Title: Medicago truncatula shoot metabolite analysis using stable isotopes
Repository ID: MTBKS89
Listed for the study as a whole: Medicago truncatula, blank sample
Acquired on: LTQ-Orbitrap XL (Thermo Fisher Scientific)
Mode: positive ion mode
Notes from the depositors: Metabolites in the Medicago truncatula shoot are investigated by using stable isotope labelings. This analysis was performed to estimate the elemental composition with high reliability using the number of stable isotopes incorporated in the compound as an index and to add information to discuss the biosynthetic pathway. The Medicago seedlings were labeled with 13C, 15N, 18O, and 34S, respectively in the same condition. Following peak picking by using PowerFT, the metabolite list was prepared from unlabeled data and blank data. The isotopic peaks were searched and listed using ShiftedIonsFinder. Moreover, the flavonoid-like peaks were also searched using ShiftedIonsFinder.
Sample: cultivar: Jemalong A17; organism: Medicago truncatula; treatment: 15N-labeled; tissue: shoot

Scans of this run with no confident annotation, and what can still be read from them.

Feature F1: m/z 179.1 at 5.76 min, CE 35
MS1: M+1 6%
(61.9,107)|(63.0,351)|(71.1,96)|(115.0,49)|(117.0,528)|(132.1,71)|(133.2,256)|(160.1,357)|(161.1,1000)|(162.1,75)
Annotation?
Ion formula probably C11H15O2+. This spectrum alone may not be enough to confirm it.

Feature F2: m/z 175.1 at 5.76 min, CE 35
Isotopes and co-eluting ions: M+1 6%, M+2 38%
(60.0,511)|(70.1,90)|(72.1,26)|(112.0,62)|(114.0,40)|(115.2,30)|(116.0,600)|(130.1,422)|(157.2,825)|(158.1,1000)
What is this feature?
[M+H]+ of C6H14N4O2; best candidate, uncertain: Arginine, NC(N)=NCCCC(N)C(=O)O. This spectrum alone may not be enough to confirm it. Confidence 0.50.
Structure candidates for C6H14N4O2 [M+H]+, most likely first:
  Arginine, NC(N)=NCCCC(N)C(=O)O (0.50)
  something else (0.50)

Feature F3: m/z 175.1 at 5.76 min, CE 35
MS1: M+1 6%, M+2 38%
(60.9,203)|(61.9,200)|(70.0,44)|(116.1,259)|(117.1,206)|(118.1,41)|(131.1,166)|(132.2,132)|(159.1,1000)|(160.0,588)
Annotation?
Ion formula probably C6H15N4O2+. This spectrum alone may not be enough to confirm it.

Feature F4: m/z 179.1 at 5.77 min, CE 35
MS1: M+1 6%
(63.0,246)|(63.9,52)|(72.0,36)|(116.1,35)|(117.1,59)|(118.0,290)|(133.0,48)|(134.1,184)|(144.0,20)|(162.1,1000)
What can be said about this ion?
Ion formula probably C11H15O2+. This spectrum alone may not be enough to confirm it.

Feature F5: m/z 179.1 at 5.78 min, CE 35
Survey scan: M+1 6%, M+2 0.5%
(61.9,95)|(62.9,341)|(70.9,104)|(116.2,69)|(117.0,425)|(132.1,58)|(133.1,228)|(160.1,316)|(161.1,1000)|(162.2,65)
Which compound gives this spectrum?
Ion formula probably C11H15O2+. This spectrum alone may not be enough to confirm it.

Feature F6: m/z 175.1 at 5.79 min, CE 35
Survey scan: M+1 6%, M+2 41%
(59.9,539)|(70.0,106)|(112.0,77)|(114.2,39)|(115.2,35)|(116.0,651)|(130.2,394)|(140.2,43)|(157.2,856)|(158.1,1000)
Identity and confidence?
Ion formula probably C6H15N4O2+. This spectrum alone may not be enough to confirm it.

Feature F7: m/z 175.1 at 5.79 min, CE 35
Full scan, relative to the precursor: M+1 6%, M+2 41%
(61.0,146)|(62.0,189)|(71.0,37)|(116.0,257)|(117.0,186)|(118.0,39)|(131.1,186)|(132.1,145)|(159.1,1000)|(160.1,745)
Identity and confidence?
Ion formula probably C6H15N4O2+. This spectrum alone may not be enough to confirm it.

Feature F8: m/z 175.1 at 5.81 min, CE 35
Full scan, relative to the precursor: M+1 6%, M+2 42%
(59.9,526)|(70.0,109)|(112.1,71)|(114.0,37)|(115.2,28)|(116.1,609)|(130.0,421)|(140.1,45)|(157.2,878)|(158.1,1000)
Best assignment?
Ion formula probably C6H15N4O2+. This spectrum alone may not be enough to confirm it.

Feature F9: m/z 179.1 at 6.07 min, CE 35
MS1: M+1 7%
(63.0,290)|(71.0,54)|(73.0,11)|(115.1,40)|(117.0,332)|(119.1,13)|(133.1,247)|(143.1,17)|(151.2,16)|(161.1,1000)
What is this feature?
Ion formula probably C11H15O2+. This spectrum alone may not be enough to confirm it.

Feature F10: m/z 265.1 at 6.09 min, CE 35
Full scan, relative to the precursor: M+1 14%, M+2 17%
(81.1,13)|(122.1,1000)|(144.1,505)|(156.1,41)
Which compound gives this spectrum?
Ion formula probably C12H17N4OS+. This spectrum alone may not be enough to confirm it.

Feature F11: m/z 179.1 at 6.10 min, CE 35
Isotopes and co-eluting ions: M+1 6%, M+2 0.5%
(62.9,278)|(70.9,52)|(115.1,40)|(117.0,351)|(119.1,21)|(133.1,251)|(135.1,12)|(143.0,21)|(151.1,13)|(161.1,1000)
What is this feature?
Ion formula probably C11H15O2+. This spectrum alone may not be enough to confirm it.

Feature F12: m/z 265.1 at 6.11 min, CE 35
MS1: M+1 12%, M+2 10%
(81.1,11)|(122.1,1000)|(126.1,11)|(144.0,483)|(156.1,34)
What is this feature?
Ion formula probably C12H17N4OS+. This spectrum alone may not be enough to confirm it.

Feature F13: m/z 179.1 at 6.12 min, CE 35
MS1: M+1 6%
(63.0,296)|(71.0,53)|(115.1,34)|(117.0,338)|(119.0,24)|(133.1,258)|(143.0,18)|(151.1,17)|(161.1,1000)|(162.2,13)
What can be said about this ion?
Ion formula probably C11H15O2+. This spectrum alone may not be enough to confirm it.

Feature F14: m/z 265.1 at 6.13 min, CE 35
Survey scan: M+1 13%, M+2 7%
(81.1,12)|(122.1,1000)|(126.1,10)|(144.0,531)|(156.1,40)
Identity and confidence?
Ion formula probably C12H17N4OS+. This spectrum alone may not be enough to confirm it. Confidence 0.79.
Structure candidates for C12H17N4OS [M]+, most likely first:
  Thiamine, Cc1ncc(C[n+]2csc(CCO)c2C)c(N)n1 (0.55)
  Cc1ncc(C[n+]2csc(C)c2CCO)c(N)n1 (0.04)
  something else (0.41)

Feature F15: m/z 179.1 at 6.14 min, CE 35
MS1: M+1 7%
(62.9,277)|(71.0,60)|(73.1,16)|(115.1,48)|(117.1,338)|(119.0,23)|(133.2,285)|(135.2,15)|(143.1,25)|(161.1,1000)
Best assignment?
Ion formula probably C11H15O2+. This spectrum alone may not be enough to confirm it.

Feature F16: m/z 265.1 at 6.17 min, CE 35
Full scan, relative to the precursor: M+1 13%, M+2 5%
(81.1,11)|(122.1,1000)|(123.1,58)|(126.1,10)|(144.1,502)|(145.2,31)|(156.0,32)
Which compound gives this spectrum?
[M]+ of C12H17N4OS; best candidate, uncertain: Thiamine, Cc1ncc(C[n+]2csc(CCO)c2C)c(N)n1. This spectrum alone may not be enough to confirm it. Confidence 0.51.
Structure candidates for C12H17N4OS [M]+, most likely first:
  Thiamine, Cc1ncc(C[n+]2csc(CCO)c2C)c(N)n1 (0.51)
  Cc1ncc(C[n+]2csc(C)c2CCO)c(N)n1 (0.04)
  something else (0.45)

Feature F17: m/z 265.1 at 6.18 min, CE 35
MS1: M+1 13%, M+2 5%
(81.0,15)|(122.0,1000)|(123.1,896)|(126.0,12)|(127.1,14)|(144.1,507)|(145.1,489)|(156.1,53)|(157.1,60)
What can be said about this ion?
Ion formula probably C12H17N4OS+. This spectrum alone may not be enough to confirm it. Confidence 0.80.
Structure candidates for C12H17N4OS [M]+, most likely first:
  Thiamine, Cc1ncc(C[n+]2csc(CCO)c2C)c(N)n1 (0.55)
  Cc1ncc(C[n+]2csc(C)c2CCO)c(N)n1 (0.04)
  something else (0.41)

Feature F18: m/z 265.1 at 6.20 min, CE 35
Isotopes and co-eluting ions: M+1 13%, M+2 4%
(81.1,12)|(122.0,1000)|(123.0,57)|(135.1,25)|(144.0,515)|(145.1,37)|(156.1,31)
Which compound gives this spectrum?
Ion formula probably C12H17N4OS+. This spectrum alone may not be enough to confirm it.

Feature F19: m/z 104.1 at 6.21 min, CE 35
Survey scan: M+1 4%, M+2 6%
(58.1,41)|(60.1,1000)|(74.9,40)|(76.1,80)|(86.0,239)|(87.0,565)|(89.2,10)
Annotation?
Ion formula probably C5H14NO+. This spectrum alone may not be enough to confirm it. Confidence 0.56.
Structure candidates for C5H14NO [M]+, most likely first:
  Choline, C[N+](C)(C)CCO (0.49)
  something else (0.51)

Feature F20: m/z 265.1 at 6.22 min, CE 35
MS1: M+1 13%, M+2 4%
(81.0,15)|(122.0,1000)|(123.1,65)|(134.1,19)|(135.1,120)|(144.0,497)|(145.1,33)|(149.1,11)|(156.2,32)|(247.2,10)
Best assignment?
Ion formula probably C12H17N4OS+. This spectrum alone may not be enough to confirm it.

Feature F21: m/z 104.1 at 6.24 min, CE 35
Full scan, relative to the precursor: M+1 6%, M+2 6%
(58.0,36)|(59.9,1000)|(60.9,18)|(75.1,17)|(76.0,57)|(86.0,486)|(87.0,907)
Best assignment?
Ion formula probably C5H14NO+. This spectrum alone may not be enough to confirm it.

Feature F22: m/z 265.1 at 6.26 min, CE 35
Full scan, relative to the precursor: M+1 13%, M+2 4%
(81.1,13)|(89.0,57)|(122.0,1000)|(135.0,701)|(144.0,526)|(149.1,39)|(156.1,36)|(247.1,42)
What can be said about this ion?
Ion formula probably C12H17N4OS+. This spectrum alone may not be enough to confirm it.

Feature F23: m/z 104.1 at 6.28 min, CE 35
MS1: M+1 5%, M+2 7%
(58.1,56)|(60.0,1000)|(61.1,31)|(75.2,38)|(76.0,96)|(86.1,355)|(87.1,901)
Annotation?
Ion formula probably C5H14NO+. This spectrum alone may not be enough to confirm it.

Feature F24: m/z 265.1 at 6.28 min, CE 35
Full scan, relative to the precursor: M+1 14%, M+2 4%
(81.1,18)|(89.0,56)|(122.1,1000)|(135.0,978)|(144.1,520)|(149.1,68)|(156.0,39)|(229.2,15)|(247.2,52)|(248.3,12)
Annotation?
Ion formula probably C12H17N4OS+. This spectrum alone may not be enough to confirm it. Confidence 0.77.
Structure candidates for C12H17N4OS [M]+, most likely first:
  Thiamine, Cc1ncc(C[n+]2csc(CCO)c2C)c(N)n1 (0.54)
  Cc1ncc(C[n+]2csc(C)c2CCO)c(N)n1 (0.04)
  something else (0.42)

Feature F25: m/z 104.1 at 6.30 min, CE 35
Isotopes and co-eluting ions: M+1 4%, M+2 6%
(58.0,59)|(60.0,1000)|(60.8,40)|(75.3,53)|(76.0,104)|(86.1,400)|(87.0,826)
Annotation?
Ion formula probably C5H14NO+. This spectrum alone may not be enough to confirm it.

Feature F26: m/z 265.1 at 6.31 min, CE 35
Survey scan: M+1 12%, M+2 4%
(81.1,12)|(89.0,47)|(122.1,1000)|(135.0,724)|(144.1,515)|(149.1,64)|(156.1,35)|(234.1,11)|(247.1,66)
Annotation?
Ion formula probably C12H17N4OS+. This spectrum alone may not be enough to confirm it. Confidence 0.77.
Structure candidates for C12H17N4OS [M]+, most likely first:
  Thiamine, Cc1ncc(C[n+]2csc(CCO)c2C)c(N)n1 (0.54)
  Cc1ncc(C[n+]2csc(C)c2CCO)c(N)n1 (0.04)
  something else (0.42)

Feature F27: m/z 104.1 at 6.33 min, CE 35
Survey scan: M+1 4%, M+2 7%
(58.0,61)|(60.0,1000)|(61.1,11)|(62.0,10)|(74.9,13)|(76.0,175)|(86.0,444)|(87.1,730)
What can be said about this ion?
Ion formula probably C5H14NO+. This spectrum alone may not be enough to confirm it.

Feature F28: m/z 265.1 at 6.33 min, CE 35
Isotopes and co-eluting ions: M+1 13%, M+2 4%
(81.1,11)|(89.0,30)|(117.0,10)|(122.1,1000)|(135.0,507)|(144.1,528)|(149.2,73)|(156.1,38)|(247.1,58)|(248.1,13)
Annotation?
Ion formula probably C12H17N4OS+. This spectrum alone may not be enough to confirm it.

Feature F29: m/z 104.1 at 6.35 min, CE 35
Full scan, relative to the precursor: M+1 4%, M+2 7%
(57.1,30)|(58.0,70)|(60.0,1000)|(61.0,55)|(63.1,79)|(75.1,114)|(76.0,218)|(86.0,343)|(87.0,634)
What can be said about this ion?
Ion formula probably C5H14NO+. This spectrum alone may not be enough to confirm it.

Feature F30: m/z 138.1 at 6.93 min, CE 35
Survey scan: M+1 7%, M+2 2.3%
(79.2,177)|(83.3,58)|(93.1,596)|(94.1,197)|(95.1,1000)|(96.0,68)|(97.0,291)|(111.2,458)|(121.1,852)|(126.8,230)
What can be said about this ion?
Ion formula probably C7H8NO2+. This spectrum alone may not be enough to confirm it.

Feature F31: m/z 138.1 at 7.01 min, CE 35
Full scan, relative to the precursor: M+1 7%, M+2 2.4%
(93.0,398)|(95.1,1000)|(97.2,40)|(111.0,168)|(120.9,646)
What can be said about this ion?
Ion formula probably C7H8NO2+. This spectrum alone may not be enough to confirm it.

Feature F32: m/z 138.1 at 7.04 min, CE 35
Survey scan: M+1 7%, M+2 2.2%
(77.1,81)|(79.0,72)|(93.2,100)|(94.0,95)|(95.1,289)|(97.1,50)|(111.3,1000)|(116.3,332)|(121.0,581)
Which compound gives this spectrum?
Ion formula probably C7H8NO2+. This spectrum alone may not be enough to confirm it.

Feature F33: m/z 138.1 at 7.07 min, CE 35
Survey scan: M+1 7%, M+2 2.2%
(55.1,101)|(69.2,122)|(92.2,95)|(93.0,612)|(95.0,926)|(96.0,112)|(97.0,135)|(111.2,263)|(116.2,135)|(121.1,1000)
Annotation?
Ion formula probably C7H8NO2+. This spectrum alone may not be enough to confirm it.

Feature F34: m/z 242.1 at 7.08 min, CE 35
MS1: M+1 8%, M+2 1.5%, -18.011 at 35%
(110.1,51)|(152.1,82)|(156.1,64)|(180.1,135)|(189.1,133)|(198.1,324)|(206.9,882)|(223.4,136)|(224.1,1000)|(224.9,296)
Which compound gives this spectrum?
Ion formula probably C7H16NO8+. This spectrum alone may not be enough to confirm it.
